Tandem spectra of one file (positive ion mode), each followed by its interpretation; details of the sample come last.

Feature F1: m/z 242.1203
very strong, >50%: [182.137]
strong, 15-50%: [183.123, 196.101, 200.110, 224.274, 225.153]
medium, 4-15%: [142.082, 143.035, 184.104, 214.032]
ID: Neutral losses: C2H2O to 200.110. tR 31.2 min.

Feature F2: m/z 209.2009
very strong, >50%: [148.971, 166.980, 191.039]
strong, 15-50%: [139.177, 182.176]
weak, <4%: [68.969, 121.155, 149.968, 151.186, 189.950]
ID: Reads as siloxane background ion. A better scan would help confirm this. (p = 0.93). tR 33.9 min.

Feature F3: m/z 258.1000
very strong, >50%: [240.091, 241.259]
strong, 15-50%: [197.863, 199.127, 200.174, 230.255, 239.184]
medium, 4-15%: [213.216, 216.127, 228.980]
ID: Neutral losses: H2O to 240.091. tR 32.6 min.

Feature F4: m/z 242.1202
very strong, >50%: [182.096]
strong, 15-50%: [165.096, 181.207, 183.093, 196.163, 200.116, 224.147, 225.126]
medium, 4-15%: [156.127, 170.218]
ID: Tentative composition C12H20NO2S+. A better scan would help confirm this. Some main peaks are unassigned, so the spectrum may be mixed. tR 32.1 min.

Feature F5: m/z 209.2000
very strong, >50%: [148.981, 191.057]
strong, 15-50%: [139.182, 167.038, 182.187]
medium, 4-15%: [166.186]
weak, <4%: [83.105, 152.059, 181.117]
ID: Reads as siloxane background ion. A better scan would help confirm this. (p = 0.93). tR 30.6 min.

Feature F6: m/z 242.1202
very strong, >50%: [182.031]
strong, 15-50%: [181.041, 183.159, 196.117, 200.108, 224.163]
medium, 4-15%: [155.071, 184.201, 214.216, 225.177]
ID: Tentative composition C12H20NO2S+. A better scan would help confirm this. Some main peaks are unassigned, so the spectrum may be mixed. tR 32.4 min.

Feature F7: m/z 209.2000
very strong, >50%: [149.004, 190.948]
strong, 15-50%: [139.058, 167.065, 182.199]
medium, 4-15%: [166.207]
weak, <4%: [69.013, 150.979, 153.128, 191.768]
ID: Tentative composition C13H25N2+. A better scan would help confirm this. Some main peaks are unassigned, so the spectrum may be mixed. tR 32.0 min.

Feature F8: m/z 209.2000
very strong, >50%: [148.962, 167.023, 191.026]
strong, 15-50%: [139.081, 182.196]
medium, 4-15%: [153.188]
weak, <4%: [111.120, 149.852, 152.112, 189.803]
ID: Tentative composition C13H25N2+. A better scan would help confirm this. Some main peaks are unassigned, so the spectrum may be mixed. tR 33.1 min.

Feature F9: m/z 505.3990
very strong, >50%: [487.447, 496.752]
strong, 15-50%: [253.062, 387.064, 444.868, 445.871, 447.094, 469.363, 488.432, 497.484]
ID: Tentative composition C30H53N2O4+. A better scan would help confirm this. Some main peaks are unassigned, so the spectrum may be mixed. tR 31.7 min.

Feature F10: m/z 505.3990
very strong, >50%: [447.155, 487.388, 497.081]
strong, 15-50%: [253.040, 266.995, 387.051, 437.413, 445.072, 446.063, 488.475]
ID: Tentative composition C30H53N2O4+. A better scan would help confirm this. tR 30.4 min.

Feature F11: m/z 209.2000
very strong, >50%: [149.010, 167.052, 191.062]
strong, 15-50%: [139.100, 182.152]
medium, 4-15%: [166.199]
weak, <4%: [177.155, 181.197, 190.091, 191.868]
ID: Tentative composition C13H25N2+. A better scan would help confirm this. Some main peaks are unassigned, so the spectrum may be mixed. tR 32.3 min.

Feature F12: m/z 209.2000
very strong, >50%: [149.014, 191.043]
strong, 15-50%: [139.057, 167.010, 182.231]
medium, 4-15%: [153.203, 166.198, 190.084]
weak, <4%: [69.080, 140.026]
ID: Reads as siloxane background ion. A better scan would help confirm this. (p = 0.92). tR 30.9 min.

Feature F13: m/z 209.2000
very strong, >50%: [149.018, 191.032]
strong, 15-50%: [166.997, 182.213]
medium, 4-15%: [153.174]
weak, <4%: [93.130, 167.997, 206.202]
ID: Tentative composition C13H25N2+. A better scan would help confirm this. Some main peaks are unassigned, so the spectrum may be mixed. tR 32.5 min.

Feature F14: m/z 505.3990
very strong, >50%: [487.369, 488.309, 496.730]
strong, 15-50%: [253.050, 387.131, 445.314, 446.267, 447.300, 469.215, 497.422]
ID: Tentative composition C30H53N2O4+. A better scan would help confirm this. tR 30.8 min.

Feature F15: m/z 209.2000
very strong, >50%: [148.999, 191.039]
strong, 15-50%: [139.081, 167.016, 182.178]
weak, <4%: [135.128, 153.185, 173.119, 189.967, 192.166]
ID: Tentative composition C13H25N2+. A better scan would help confirm this. Some main peaks are unassigned, so the spectrum may be mixed. tR 33.5 min.

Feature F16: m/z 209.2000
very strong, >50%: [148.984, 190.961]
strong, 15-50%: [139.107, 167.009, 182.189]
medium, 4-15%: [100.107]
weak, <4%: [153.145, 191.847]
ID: Reads as siloxane background ion. A better scan would help confirm this. (p = 0.93). tR 30.3 min.

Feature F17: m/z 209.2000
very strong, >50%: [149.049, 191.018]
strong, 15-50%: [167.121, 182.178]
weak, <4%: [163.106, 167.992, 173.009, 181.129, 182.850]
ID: Tentative composition C13H25N2+. A better scan would help confirm this. Some main peaks are unassigned, so the spectrum may be mixed. tR 32.2 min.

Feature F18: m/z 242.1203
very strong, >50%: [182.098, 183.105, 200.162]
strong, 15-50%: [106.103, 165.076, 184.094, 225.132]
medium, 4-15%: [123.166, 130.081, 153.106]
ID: Tentative composition C12H20NO2S+. A better scan would help confirm this. Some main peaks are unassigned, so the spectrum may be mixed. tR 32.3 min.

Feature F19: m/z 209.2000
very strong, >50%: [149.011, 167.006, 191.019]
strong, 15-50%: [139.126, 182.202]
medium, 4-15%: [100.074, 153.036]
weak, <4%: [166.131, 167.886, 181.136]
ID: Tentative composition C13H25N2+. A better scan would help confirm this. Some main peaks are unassigned, so the spectrum may be mixed. tR 31.7 min.

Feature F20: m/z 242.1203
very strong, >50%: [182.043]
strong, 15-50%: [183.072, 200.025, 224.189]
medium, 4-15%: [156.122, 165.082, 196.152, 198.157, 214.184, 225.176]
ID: Tentative composition C12H20NO2S+. A better scan would help confirm this. Some main peaks are unassigned, so the spectrum may be mixed. tR 33.9 min.

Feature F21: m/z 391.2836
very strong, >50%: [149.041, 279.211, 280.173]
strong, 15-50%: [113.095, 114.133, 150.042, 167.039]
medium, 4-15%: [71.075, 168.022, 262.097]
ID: Tentative composition C24H39O4+. A better scan would help confirm this. Some main peaks are unassigned, so the spectrum may be mixed. tR 30.8 min.

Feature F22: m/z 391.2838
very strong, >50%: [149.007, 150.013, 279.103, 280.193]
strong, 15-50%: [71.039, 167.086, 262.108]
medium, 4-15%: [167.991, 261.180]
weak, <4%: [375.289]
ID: Tentative composition C24H39O4+. A better scan would help confirm this. Some main peaks are unassigned, so the spectrum may be mixed. tR 31.9 min.

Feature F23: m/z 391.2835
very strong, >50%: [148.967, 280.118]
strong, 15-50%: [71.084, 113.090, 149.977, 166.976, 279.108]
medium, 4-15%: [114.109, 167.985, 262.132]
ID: Tentative composition C24H39O4+. A better scan would help confirm this. Some main peaks are unassigned, so the spectrum may be mixed. tR 32.7 min.

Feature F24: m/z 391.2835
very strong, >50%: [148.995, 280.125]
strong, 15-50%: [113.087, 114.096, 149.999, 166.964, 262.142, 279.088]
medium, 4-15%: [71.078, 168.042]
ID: Tentative composition C24H39O4+. A better scan would help confirm this. Some main peaks are unassigned, so the spectrum may be mixed. tR 33.2 min.

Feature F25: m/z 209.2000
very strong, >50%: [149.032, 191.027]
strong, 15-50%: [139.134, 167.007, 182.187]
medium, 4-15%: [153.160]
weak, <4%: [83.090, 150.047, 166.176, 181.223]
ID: Tentative composition C13H25N2+. A better scan would help confirm this. Some main peaks are unassigned, so the spectrum may be mixed. tR 33.6 min.

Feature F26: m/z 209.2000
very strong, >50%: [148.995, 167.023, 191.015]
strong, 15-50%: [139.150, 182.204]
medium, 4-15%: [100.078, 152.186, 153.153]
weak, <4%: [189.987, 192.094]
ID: Reads as siloxane background ion. A better scan would help confirm this. (p = 0.93). tR 30.8 min.

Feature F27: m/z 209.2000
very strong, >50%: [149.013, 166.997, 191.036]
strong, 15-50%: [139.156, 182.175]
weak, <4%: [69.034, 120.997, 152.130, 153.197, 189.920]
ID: Tentative composition C13H25N2+. A better scan would help confirm this. Some main peaks are unassigned, so the spectrum may be mixed. tR 33.3 min.

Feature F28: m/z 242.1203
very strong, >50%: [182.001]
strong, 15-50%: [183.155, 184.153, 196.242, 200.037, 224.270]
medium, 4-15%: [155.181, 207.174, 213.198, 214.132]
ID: Tentative composition C12H20NO2S+. A better scan would help confirm this. Some main peaks are unassigned, so the spectrum may be mixed. tR 33.7 min.

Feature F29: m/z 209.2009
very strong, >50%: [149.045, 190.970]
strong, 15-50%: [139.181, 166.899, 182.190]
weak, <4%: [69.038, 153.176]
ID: Reads as siloxane background ion. A better scan would help confirm this. (p = 0.93). tR 31.2 min.

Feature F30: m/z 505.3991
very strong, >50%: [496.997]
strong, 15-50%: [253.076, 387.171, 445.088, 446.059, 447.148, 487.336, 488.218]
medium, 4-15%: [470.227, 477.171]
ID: Tentative composition C30H53N2O4+. A better scan would help confirm this. Some main peaks are unassigned, so the spectrum may be mixed. tR 30.6 min.

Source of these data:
Mass spectrometer: LTQ Velos ETD
Method: LC-MS/MS lipidomics, positive mode
Run type: blank
Dataset: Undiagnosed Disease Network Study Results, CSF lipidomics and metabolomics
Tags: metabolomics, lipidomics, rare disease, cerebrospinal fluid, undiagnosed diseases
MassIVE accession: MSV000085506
